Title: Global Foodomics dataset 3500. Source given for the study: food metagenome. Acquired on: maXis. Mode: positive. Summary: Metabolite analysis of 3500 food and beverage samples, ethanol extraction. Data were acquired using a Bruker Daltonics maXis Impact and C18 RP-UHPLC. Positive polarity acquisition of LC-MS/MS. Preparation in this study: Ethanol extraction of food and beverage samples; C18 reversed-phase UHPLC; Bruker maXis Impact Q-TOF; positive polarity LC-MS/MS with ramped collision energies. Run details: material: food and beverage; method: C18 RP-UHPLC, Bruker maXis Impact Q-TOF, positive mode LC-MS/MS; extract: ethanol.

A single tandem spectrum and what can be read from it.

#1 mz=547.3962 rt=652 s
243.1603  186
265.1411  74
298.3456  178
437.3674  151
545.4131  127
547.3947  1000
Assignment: Ion formula C31H56NaO6+; adduct and structure open. This ion alone may not settle the call.
